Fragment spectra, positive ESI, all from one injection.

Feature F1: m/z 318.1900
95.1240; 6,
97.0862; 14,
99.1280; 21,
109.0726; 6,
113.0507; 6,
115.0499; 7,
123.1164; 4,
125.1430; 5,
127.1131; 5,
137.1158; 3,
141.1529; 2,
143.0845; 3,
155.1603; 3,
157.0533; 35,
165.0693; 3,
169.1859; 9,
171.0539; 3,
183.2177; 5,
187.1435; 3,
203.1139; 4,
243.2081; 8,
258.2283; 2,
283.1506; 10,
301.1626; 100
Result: Ion formula C15H28NO6+; adduct and structure open. This scan alone may not settle the call. Retention time: 7.2 min.

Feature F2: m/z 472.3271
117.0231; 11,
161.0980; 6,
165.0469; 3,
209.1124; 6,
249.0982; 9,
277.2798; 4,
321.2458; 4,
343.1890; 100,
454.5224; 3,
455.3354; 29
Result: Ion formula C25H46NO7+; adduct and structure open. This scan alone may not settle the call. Some main peaks are unassigned, so the spectrum may be mixed. Retention time: 6.6 min.

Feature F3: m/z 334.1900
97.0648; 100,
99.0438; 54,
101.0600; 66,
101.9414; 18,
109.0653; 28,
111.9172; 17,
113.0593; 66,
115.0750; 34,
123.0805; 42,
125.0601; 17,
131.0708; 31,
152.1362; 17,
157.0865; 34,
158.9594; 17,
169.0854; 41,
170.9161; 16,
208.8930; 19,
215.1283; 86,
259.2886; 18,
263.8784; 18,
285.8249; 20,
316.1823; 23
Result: Low-mass fragments fit 157.0865 C8H13O3+, 131.0708 C6H11O3+, 125.0601 C7H9O2+, 123.0805 C8H11O+, 109.0653 C7H9O+, 101.0600 C5H9O2+, 97.0648 C6H9O+. Retention time: 6.6 min.

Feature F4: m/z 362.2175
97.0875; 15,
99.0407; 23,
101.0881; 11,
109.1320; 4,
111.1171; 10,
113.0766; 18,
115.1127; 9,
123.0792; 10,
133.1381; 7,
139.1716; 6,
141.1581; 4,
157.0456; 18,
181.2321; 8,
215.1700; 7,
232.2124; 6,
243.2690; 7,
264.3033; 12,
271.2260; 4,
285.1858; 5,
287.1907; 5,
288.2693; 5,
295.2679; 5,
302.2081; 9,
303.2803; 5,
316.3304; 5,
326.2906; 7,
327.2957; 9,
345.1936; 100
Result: Ion formula C17H32NO7+; adduct and structure open. This scan alone may not settle the call. Retention time: 6.6 min.

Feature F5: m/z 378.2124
95.0852; 20 C7H11+,
97.0645; 84 C6H9O+,
99.0439; 100 C5H7O2+,
101.0597; 50 C5H9O2+,
109.1017; 33 C8H13+,
113.0596; 45 C6H9O2+,
115.0752; 49 C6H11O2+,
121.1018; 23 C9H13+,
123.0805; 66 C8H11O+,
131.0708; 41 C6H11O3+,
136.1726; 18,
141.0911; 46 C8H13O2+,
142.0996; 42,
142.9503; 18,
153.0931; 17,
157.1928; 17,
157.8155; 19,
209.1385; 16 C9H21O5+,
215.0160; 16,
246.2609; 18,
295.1003; 17,
344.1798; 20,
354.1704; 18,
359.2551; 25,
359.2933; 23,
360.2595; 30
Result: Tentative composition C17H32NO8+. This scan alone may not settle the call. Confidence 0.74. Retention time: 7.0 min.

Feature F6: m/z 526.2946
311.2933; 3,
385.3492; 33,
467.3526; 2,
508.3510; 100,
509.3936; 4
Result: Tentative composition C30H36N7O2+. This scan alone may not settle the call. Retention time: 6.8 min.

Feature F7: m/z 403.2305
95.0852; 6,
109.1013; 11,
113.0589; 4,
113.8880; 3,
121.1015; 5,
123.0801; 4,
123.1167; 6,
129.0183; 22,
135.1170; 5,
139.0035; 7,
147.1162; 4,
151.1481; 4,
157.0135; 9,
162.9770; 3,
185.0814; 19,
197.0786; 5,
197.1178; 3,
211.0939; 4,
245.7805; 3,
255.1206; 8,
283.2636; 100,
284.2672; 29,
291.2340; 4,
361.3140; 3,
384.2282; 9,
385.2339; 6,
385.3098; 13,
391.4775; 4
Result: Low-mass fragments fit 157.0135 C6H5O5+, 123.1167 C9H15+, 121.1015 C9H13+, 109.1013 C8H13+, 95.0852 C7H11+. Retention time: 7.2 min.

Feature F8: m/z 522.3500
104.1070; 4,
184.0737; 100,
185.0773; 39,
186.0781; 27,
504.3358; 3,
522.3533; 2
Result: Formula candidates: C26H49N3NaO6+ 0.09. Retention time: 6.7 min.

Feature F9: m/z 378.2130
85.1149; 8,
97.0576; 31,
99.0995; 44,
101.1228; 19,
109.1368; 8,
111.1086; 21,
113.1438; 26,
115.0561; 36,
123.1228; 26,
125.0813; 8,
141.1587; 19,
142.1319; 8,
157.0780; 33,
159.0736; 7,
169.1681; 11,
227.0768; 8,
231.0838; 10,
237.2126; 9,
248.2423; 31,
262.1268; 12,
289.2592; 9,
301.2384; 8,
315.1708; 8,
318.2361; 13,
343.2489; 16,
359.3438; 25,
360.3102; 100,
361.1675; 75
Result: Tentative composition C17H32NO8+. This scan alone may not settle the call. Retention time: 7.1 min.

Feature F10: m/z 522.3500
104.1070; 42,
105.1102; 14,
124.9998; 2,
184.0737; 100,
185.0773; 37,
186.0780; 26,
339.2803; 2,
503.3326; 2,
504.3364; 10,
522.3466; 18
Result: Low-mass fragments fit 104.1070 C5H14NO+. Commonly read as 104.1070 (choline), though other structures fit. Formula candidates: C26H49N3NaO6+ 0.08. Retention time: 6.8 min.

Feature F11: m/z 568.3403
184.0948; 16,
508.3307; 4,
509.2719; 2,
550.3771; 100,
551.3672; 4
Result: Ion formula C30H51NO7P+; adduct and structure open. This scan alone may not settle the call. Some main peaks are unassigned, so the spectrum may be mixed. Retention time: 6.7 min.

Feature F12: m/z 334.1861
97.0647; 72 C6H9O+,
99.0440; 65 C5H7O2+,
101.0598; 61 C5H9O2+,
109.1017; 19 C8H13+,
113.0601; 33 C6H9O2+,
115.0223; 18,
115.0757; 48 C6H11O2+,
119.0857; 100 C9H11+,
120.0895; 60,
123.0813; 25 C8H11O+,
131.0705; 42 C6H11O3+,
131.9519; 19,
169.0850; 33,
175.9758; 19,
177.8898; 17,
188.9717; 17,
195.0931; 19,
215.1283; 97 C11H19O4+,
241.2745; 27,
265.9310; 16,
316.1884; 30
Result: Ion C15H28NO7+, likely [M+NH4]+ of C15H24O7; structure open. This scan alone may not settle the call. Confidence 0.75. Retention time: 7.1 min.

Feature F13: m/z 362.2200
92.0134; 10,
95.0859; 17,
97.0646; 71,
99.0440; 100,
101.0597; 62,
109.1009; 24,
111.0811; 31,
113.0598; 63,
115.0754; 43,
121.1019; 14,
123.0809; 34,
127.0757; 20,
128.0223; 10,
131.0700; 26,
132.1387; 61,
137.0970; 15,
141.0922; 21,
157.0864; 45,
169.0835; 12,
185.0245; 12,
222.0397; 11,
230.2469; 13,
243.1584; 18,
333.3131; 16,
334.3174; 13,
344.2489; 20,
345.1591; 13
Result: Low-mass fragments fit 157.0864 C8H13O3+, 137.0970 C9H13O+, 132.1387 C7H18NO+, 127.0757 C7H11O2+, 123.0809 C8H11O+, 121.1019 C9H13+, 115.0754 C6H11O2+, 113.0598 C6H9O2+, 111.0811 C7H11O+, 109.1009 C8H13+, 101.0597 C5H9O2+, 95.0859 C7H11+. Retention time: 7.1 min.

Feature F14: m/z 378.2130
97.0648; 79 C6H9O+,
99.0439; 100 C5H7O2+,
101.0596; 43 C5H9O2+,
109.1026; 19,
111.0805; 27 C7H11O+,
113.0587; 29,
115.0751; 45 C6H11O2+,
123.0807; 40 C8H11O+,
124.8860; 15,
125.0602; 19 C7H9O2+,
141.0924; 26,
142.0975; 21,
165.1161; 16,
165.1577; 19,
346.3184; 17,
360.1924; 26,
360.2875; 21
Result: Tentative composition C17H32NO8+. This scan alone may not settle the call. Confidence 0.62. Retention time: 7.1 min.

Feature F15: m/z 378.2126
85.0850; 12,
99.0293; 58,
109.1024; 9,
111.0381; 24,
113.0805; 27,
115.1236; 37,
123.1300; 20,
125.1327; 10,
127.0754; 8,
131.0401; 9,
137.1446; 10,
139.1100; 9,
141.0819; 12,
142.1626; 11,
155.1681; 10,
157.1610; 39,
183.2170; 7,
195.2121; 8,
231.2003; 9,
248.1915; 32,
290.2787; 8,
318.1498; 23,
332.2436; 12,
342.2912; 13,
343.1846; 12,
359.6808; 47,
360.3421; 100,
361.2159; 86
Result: Low-mass fragments fit 127.0754 C7H11O2+, 125.1327 C9H17+, 115.1236 C6H15N2+. Retention time: 6.7 min.

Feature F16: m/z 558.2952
104.1070; 100 C5H14NO+,
283.2635; 2,
319.1949; 8,
443.1882; 4,
455.1878; 4,
499.2225; 35 C23H41KO7P+,
502.2623; 3,
558.2914; 13 C26H50KNO7P+ precursor
Result: Likely the lipid LPC 18:2 (C26H50NO7P, [M+K]+). Another ion of the same compound would help confirm this. Confidence 0.78. Retention time: 6.9 min.

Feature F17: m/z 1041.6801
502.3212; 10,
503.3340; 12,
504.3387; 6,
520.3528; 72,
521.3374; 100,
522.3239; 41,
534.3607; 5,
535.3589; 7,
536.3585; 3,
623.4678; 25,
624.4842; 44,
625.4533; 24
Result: Tentative composition C52H101N2O14P2+. The selected precursor is its M+2 isotope peak. Retention time: 6.9 min.

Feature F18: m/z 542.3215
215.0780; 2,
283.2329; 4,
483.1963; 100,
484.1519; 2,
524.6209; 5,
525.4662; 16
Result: Ion formula C26H50NNaO7P+; adduct and structure open. This scan alone may not settle the call. Some main peaks are unassigned, so the spectrum may be mixed. Retention time: 7.0 min.

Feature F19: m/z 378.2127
91.9685; 11,
95.0854; 29 C7H11+,
97.0648; 59 C6H9O+,
99.0441; 100 C5H7O2+,
101.0599; 51 C5H9O2+,
109.1015; 13 C8H13+,
109.9342; 15,
113.0599; 41 C6H9O2+,
115.0752; 62 C6H11O2+,
123.0806; 49 C8H11O+,
131.0703; 26 C6H11O3+,
141.0911; 47 C8H13O2+,
142.0994; 26,
155.0575; 15 C7H9NO3+•,
169.0834; 13,
215.0725; 13,
272.2790; 13,
274.2871; 12,
300.1703; 14,
315.2561; 13,
318.1753; 13,
360.2900; 27,
367.3607; 17
Result: Tentative composition C17H32NO8+. This spectrum alone may not be enough to confirm it. Confidence 0.51. Retention time: 6.8 min.

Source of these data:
Organism or sample type: Homo sapiens
Mass spectrometer: LTQ Velos ETD
Sample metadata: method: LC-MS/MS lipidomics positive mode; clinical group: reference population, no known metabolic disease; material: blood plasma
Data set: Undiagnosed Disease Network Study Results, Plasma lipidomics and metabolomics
